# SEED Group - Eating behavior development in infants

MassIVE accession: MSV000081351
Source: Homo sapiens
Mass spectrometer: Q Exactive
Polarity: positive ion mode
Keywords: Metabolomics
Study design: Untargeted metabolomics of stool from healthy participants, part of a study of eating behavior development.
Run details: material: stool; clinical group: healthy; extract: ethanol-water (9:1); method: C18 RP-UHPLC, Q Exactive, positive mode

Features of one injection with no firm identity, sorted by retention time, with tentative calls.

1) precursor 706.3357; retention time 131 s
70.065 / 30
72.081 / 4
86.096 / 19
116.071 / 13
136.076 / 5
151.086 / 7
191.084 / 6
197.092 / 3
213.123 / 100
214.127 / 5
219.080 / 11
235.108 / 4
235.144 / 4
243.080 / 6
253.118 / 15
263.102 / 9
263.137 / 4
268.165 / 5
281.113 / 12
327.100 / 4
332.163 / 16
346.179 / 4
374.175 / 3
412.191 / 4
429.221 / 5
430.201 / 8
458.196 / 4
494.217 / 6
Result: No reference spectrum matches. Formula: undetermined. Low-mass fragments fit 116.071 C5H10NO2+, 86.096 C5H12N+, 70.065 C4H8N+.

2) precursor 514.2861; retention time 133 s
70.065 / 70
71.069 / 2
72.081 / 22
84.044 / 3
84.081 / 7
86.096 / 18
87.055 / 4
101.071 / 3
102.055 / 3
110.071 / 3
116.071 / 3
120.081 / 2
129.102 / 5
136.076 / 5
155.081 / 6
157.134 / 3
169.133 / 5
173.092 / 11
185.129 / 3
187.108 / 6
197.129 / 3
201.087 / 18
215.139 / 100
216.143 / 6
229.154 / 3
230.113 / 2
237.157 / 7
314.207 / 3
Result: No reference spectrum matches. Ranked ion formulas (unconfirmed): C23H40N5O8+ 0.10. Low-mass fragments fit 173.092 C7H13N2O3+, 155.081 C7H11N2O2+, 86.096 C5H12N+, 84.081 C5H10N+, 72.081 C4H10N+, 70.065 C4H8N+.

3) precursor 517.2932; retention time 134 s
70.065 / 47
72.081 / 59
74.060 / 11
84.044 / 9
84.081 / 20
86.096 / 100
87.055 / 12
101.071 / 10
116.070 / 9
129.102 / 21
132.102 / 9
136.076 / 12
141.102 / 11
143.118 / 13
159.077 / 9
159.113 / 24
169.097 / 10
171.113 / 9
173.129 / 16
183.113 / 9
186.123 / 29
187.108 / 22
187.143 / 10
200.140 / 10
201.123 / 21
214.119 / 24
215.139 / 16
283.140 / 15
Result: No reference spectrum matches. Ranked ion formulas (unconfirmed): C27H42N4O4P+ 0.15. Low-mass fragments fit 173.129 C8H17N2O2+, 159.113 C7H15N2O2+, 143.118 C7H15N2O+, 141.102 C7H13N2O+, 136.076 C8H10NO+, 132.102 C6H14NO2+, 116.070 C5H10NO2+, 101.071 C4H9N2O+, 87.055 C3H7N2O+, 86.096 C5H12N+, 84.081 C5H10N+, 84.044 C4H6NO+, 74.060 C3H8NO+, 72.081 C4H10N+, 70.065 C4H8N+.

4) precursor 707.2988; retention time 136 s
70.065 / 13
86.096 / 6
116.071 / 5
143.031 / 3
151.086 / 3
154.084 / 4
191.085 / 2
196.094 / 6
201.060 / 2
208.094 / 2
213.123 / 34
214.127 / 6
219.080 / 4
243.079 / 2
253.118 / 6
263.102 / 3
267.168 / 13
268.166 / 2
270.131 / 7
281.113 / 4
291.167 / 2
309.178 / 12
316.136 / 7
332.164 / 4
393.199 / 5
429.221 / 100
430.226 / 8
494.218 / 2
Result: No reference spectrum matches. Formula: undetermined. Low-mass fragments fit 86.096 C5H12N+, 70.065 C4H8N+.

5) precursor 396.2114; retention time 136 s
56.050 / 10 C3H6N+
70.065 / 35 C4H8N+
72.081 / 32 C4H10N+
74.060 / 21 C3H8NO+
84.044 / 13 C4H6NO+
84.081 / 21 C5H10N+
86.096 / 91 C5H12N+
87.100 / 9
101.071 / 30 C4H9N2O+
102.055 / 7 C4H8NO2+
110.071 / 18 C5H8N3+
116.071 / 13 C5H10NO2+
120.081 / 33 C8H10N+
121.084 / 11
129.102 / 10 C6H13N2O+
130.086 / 9 C6H12NO2+
136.076 / 57 C8H10NO+
143.117 / 8 C7H15N2O+
166.086 / 8 C9H12NO2+
182.081 / 10 C9H12NO3+
187.144 / 83 C9H19N2O2+
192.102 / 11 C11H14NO2+
201.123 / 7 C9H17N2O3+
213.124 / 24 C10H17N2O3+
215.139 / 21 C10H19N2O3+
237.123 / 100 C12H17N2O3+
265.119 / 15 C13H17N2O4+
396.216 / 9 C19H30N3O6+ precursor
Result: [M+H]+ of C19H29N3O6; a weak lead is Thr-Tyr-Ile, CCC(C)C(NC(=O)C(Cc1ccc(O)cc1)NC(=O)C(N)C(C)O)C(=O)O or something close to it.

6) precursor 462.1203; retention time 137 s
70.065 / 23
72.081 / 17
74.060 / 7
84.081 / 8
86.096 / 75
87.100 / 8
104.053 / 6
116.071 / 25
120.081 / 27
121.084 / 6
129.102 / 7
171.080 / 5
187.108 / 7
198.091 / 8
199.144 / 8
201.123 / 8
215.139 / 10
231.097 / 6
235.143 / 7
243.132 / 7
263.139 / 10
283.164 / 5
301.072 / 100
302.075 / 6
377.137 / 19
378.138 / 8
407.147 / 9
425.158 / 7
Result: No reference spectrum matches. Formula: undetermined. Low-mass fragments fit 120.081 C8H10N+, 116.071 C5H10NO2+, 86.096 C5H12N+, 84.081 C5H10N+, 74.060 C3H8NO+, 72.081 C4H10N+, 70.065 C4H8N+.

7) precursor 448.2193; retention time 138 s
56.050 / 10 C3H6N+
70.065 / 100 C4H8N+
72.081 / 41 C4H10N+
74.060 / 11 C3H8NO+
84.044 / 11 C4H6NO+
84.081 / 15 C5H10N+
86.096 / 92 C5H12N+
87.100 / 7
104.053 / 29
116.071 / 16 C5H10NO2+
120.081 / 12 C8H10N+
129.102 / 15 C6H13N2O+
132.102 / 8 C6H14NO2+
136.075 / 7 C8H10NO+
141.066 / 9 C6H9N2O2+
169.060 / 8 C7H9N2O3+
173.128 / 13 C8H17N2O2+
186.087 / 7 C7H12N3O3+
187.107 / 12 C8H15N2O3+
201.123 / 17 C9H17N2O3+
215.139 / 9 C10H19N2O3+
217.082 / 9 C8H13N2O5+
219.134 / 8 C9H19N2O4+
221.128 / 14 C12H17N2O2+
229.118 / 10 C10H17N2O4+
249.123 / 8 C13H17N2O3+
263.139 / 62 C14H19N2O3+
448.220 / 9 C21H30N5O6+ precursor
Result: Ion formula probably C21H30N5O6+.

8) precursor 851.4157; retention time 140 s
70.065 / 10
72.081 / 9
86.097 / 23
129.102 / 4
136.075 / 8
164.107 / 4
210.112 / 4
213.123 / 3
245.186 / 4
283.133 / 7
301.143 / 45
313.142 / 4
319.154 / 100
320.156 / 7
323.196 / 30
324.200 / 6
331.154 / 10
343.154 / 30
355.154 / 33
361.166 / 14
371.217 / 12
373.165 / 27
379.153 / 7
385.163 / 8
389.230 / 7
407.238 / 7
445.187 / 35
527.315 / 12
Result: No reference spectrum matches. Formula: undetermined. Low-mass fragments fit 86.097 C5H12N+, 72.081 C4H10N+, 70.065 C4H8N+.

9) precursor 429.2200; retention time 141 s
70.065 / 20 C4H8N+
72.081 / 10 C4H10N+
84.044 / 2 C4H6NO+
84.081 / 4 C5H10N+
86.096 / 16 C5H12N+
89.060 / 2 C4H9O2+
116.071 / 2 C5H10NO2+
129.102 / 4 C6H13N2O+
143.031 / 8 C4H8NaO4+
143.118 / 3 C7H15N2O+
150.077 / 4
154.084 / 9 C6H13NNaO2+
180.099 / 3 C8H15NNaO2+
196.094 / 11 C8H15NNaO3+
201.061 / 4 C5H13O8+
208.094 / 5 C9H15NNaO3+
229.154 / 16 C11H21N2O3+
236.126 / 3 C11H19NNaO3+
267.167 / 24 C12H24N2NaO3+
270.131 / 14 C11H21NNaO5+
279.168 / 2 C13H24N2NaO3+
291.167 / 3 C14H24N2NaO3+
298.124 / 2
309.177 / 20 C14H26N2NaO4+
316.136 / 12 C12H23NNaO7+
393.200 / 9
412.245 / 3
429.220 / 100 C18H34N2NaO8+ precursor
Result: C18H34N2NaO8+; most likely C18H34N2O8 as [M+Na]+. No structure assigned.

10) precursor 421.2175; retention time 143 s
60.045 / 2
70.065 / 13 C4H8N+
72.081 / 7 C4H10N+
74.060 / 2
84.081 / 5 C5H10N+
86.096 / 32 C5H12N+
88.039 / 9 C3H6NO2+
89.060 / 6 C4H9O2+
98.096 / 21 C6H12N+
104.053 / 4
119.034 / 7 C4H7O4+
120.081 / 3
129.102 / 4
133.086 / 3
136.076 / 3
144.102 / 87 C7H14NO2+
145.106 / 3
147.029 / 3
155.118 / 6 C8H15N2O+
173.128 / 3
201.123 / 7 C9H17N2O3+
216.123 / 3
244.118 / 22 C11H18NO5+
257.186 / 12 C13H25N2O3+
262.128 / 100 C11H20NO6+
263.134 / 7
403.207 / 4
421.217 / 11 C18H33N2O9+ precursor
Result: Ion formula probably C18H33N2O9+. A better scan would help confirm this.

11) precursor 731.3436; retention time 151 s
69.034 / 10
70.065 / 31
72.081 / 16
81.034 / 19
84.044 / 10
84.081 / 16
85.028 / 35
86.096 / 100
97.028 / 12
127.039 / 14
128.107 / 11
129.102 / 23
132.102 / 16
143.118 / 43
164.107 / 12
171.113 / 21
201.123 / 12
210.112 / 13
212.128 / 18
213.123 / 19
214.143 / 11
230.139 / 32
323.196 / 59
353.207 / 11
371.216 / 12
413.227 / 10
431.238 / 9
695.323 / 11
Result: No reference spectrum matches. Ranked ion formulas (unconfirmed): C30H55N2O18+ 0.37. Mass differences fit 2 H2O to 695.323. Low-mass fragments fit 164.107 C10H14NO+, 143.118 C7H15N2O+, 132.102 C6H14NO2+, 128.107 C7H14NO+, 86.096 C5H12N+, 85.028 C4H5O2+, 84.081 C5H10N+, 84.044 C4H6NO+, 81.034 C5H5O+, 72.081 C4H10N+, 70.065 C4H8N+, 69.034 C4H5O+.

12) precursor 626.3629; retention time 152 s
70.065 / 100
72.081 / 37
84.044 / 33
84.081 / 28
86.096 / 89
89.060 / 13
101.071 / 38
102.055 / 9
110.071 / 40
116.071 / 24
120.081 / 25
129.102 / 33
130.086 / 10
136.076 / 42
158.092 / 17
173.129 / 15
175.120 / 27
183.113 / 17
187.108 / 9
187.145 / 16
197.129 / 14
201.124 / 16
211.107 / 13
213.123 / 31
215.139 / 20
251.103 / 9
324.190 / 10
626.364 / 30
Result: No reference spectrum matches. Formula: undetermined. Low-mass fragments fit 173.129 C8H17N2O2+, 136.076 C8H10NO+, 130.086 C6H12NO2+, 120.081 C8H10N+, 116.071 C5H10NO2+, 110.071 C5H8N3+, 102.055 C4H8NO2+, 101.071 C4H9N2O+, 89.060 C4H9O2+, 86.096 C5H12N+, 84.081 C5H10N+, 84.044 C4H6NO+, 72.081 C4H10N+, 70.065 C4H8N+.

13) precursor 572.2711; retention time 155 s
69.070 / 4 C5H9+
70.065 / 21 C4H8N+
72.081 / 11 C4H10N+
84.081 / 6 C5H10N+
86.097 / 100 C5H12N+
87.100 / 3
89.060 / 25
101.071 / 4
128.107 / 4
129.102 / 6 C6H13N2O+
133.086 / 13
136.076 / 60 C8H10NO+
141.102 / 4 C7H13N2O+
157.133 / 3
159.150 / 4 C8H19N2O+
182.081 / 5 C9H12NO3+
183.113 / 11 C9H15N2O2+
197.129 / 4
200.139 / 5 C9H18N3O2+
211.107 / 9 C10H15N2O3+
213.123 / 4 C10H17N2O3+
215.139 / 5 C10H19N2O3+
227.104 / 4 C10H15N2O4+
228.134 / 34 C10H18N3O3+
229.155 / 5 C11H21N2O3+
242.150 / 5 C11H20N3O3+
250.118 / 11 C12H16N3O3+
345.145 / 15 C18H21N2O5+
Result: C28H38N5O8+; most likely C28H37N5O8 as [M+H]+. No structure assigned.
Structure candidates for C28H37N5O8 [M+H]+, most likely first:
- 6% CCC(C)C(N)C(=O)NC(CC(N)=O)C(=O)NC(Cc1ccc(O)cc1)C(=O)NC(Cc1ccc(O)cc1)C(=O)O (in silico)
- 5% CC(C)CC(N)C(=O)NC(CC(N)=O)C(=O)NC(Cc1ccc(O)cc1)C(=O)NC(Cc1ccc(O)cc1)C(=O)O (in silico)
- 3% CCC(C)C(NC(=O)C(N)CC(N)=O)C(=O)NC(Cc1ccc(O)cc1)C(=O)NC(Cc1ccc(O)cc1)C(=O)O (in silico)
- 86% not listed

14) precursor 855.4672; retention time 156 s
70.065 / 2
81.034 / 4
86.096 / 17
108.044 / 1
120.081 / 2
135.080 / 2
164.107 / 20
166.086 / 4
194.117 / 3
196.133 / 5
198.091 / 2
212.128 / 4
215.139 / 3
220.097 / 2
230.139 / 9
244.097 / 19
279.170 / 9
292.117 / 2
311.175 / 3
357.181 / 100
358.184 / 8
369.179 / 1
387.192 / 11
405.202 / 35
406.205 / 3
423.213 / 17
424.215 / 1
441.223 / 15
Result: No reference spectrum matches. Formula: undetermined. Low-mass fragments fit 164.107 C10H14NO+, 86.096 C5H12N+.

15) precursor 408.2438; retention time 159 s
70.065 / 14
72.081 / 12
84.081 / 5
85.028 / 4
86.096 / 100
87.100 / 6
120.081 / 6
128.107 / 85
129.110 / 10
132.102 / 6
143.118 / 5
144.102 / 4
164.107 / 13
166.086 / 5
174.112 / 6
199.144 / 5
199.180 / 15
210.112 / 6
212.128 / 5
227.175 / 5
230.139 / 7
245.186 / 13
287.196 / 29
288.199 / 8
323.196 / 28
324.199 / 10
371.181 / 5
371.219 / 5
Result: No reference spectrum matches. Formula: undetermined. Low-mass fragments fit 164.107 C10H14NO+, 132.102 C6H14NO2+, 128.107 C7H14NO+, 120.081 C8H10N+, 86.096 C5H12N+, 72.081 C4H10N+, 70.065 C4H8N+.

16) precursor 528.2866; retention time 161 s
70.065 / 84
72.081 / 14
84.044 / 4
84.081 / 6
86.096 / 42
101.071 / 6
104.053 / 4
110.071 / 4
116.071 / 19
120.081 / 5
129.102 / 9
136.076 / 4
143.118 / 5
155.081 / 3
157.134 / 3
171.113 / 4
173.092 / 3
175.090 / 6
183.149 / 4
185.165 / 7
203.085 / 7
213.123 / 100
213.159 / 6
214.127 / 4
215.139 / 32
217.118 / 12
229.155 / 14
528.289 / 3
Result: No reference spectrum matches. Formula: undetermined. Low-mass fragments fit 129.102 C6H13N2O+, 116.071 C5H10NO2+, 101.071 C4H9N2O+, 86.096 C5H12N+, 84.081 C5H10N+, 72.081 C4H10N+, 70.065 C4H8N+.

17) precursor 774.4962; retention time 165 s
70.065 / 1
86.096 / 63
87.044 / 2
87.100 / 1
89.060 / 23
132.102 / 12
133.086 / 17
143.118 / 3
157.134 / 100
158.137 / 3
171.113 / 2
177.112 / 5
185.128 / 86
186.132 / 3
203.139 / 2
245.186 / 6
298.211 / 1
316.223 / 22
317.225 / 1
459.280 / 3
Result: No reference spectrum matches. Formula: undetermined. Low-mass fragments fit 157.134 C8H17N2O+, 133.086 C6H13O3+, 132.102 C6H14NO2+, 89.060 C4H9O2+, 86.096 C5H12N+.

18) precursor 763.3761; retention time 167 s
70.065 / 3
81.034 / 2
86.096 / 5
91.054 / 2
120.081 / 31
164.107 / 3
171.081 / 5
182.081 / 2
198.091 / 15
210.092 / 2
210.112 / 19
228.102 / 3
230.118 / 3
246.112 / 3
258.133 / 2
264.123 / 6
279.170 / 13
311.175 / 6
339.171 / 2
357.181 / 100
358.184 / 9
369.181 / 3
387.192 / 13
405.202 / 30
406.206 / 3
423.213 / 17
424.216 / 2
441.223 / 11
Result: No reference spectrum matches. Formula: undetermined. Low-mass fragments fit 120.081 C8H10N+, 86.096 C5H12N+.

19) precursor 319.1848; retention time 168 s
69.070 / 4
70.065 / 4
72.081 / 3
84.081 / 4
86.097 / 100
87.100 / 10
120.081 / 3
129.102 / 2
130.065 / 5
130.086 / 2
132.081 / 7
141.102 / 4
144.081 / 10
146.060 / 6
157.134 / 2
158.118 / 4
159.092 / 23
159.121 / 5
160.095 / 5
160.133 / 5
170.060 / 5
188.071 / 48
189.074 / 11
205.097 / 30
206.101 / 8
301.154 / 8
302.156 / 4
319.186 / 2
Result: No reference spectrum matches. Formula: undetermined. Low-mass fragments fit 159.092 C10H11N2+, 144.081 C10H10N+, 132.081 C9H10N+, 86.097 C5H12N+.
